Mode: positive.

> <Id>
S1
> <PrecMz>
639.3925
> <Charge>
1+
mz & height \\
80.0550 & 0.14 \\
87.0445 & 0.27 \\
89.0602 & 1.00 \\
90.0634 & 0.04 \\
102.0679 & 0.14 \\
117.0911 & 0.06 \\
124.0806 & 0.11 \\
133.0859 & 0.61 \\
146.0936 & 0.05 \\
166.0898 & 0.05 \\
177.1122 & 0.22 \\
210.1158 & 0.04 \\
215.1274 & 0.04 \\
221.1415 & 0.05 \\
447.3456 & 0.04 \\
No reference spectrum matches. No formula scored well. Fragments with one fitting formula: 117.0911 C6H13O2+, 89.0602 C4H9O2+, 87.0445 C4H7O2+. RT = 231 s

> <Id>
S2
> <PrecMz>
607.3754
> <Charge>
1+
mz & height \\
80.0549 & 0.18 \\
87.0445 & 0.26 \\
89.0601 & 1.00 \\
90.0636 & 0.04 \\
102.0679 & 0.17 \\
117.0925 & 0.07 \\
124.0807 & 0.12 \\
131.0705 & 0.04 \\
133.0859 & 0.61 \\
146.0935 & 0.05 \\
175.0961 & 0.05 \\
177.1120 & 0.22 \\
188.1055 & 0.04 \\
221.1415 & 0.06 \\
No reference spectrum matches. No formula scored well. Fragments with one fitting formula: 89.0601 C4H9O2+, 87.0445 C4H7O2+. RT = 233 s

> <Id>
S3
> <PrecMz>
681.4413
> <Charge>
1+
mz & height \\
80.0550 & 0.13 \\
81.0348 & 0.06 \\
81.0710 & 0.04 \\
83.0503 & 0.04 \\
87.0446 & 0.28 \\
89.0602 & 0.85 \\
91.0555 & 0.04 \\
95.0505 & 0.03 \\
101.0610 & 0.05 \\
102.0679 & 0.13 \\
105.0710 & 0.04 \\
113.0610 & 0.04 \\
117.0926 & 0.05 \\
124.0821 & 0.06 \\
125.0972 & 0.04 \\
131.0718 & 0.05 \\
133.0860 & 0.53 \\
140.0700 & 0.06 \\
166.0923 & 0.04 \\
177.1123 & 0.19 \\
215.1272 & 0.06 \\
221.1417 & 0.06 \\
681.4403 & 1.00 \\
Tentative composition C32H66NaO13+. Another ion of the same compound would help confirm this. (p = 0.61). RT = 243 s

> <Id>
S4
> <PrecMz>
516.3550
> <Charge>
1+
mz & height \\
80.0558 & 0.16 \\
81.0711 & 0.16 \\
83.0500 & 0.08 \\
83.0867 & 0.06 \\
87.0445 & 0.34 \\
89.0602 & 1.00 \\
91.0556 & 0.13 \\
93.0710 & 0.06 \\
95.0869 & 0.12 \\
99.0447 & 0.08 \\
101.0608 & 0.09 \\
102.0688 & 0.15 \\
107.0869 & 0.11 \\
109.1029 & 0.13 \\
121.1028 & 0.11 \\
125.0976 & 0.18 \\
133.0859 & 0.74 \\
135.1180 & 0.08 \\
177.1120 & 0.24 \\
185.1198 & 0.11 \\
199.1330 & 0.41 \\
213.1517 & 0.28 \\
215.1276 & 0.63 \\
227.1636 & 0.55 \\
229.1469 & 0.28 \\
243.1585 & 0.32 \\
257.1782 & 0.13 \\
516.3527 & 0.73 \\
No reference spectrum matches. No formula scored well. Fragments with one fitting formula: 99.0447 C5H7O2+, 89.0602 C4H9O2+, 87.0445 C4H7O2+. RT = 243 s

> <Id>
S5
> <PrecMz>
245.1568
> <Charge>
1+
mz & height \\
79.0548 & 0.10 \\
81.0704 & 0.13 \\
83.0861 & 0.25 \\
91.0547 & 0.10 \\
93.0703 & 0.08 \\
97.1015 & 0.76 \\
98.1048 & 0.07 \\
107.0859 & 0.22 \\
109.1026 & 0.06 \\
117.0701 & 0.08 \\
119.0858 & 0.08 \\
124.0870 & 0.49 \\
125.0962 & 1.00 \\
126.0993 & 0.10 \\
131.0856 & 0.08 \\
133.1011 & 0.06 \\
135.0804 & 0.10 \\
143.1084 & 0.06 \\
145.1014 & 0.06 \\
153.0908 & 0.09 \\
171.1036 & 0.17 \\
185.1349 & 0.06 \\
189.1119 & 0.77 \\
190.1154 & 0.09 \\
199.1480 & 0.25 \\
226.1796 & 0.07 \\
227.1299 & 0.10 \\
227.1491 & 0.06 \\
Tentative composition C13H25O2S+. The call may need more than this one scan. (p = 0.71). RT = 238 s

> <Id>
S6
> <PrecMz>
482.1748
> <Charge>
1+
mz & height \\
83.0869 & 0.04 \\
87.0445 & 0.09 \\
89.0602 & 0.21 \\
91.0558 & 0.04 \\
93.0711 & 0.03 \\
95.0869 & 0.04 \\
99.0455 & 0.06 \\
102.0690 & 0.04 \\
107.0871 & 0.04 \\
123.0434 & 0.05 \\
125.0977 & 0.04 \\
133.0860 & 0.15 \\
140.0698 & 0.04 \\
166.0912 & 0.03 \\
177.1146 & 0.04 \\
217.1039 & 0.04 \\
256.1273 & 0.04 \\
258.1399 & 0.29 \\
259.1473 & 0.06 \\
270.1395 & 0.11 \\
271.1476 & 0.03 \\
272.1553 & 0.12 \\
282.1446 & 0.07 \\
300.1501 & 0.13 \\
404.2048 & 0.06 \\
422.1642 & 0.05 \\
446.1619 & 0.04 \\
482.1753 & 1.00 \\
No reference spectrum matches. No formula scored well. Fragments with one fitting formula: 89.0602 C4H9O2+, 87.0445 C4H7O2+. RT = 251 s

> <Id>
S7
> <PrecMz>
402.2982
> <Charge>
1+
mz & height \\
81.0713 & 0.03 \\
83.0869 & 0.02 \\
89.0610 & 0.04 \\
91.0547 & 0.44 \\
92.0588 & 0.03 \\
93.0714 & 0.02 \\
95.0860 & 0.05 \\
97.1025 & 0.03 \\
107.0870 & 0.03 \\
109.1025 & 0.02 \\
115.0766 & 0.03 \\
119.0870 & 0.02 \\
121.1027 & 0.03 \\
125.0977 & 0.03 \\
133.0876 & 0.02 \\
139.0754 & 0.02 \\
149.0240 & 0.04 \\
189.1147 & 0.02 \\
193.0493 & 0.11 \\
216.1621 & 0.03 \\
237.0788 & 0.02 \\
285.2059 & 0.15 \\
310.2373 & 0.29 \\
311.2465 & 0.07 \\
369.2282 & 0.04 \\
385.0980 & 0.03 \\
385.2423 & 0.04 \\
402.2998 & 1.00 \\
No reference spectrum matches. No formula scored well. Fragments with one fitting formula: 95.0860 C7H11+, 91.0547 C7H7+. RT = 234 s

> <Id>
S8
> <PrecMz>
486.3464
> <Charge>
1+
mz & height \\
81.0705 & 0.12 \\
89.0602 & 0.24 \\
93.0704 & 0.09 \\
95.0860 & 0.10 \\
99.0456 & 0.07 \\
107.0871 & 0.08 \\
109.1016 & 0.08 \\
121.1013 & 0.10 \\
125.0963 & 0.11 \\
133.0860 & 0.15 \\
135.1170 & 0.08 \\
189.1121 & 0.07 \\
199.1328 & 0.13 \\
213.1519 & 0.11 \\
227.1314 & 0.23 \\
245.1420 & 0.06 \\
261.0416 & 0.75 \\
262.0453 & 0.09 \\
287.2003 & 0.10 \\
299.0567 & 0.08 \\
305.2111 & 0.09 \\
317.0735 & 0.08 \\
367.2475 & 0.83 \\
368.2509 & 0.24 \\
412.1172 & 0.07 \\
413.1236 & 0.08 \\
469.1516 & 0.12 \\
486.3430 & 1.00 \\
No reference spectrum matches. No formula scored well. Fragments with one fitting formula: 125.0963 C8H13O+, 89.0602 C4H9O2+, 81.0705 C6H9+. RT = 239 s

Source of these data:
Listed for the study as a whole: Homo sapiens, environmental samples
MS platform: Orbitrap (Q-Exactive)
Preparation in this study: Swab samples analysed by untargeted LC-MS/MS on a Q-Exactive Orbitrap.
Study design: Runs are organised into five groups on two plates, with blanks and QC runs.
Material: swab
MassIVE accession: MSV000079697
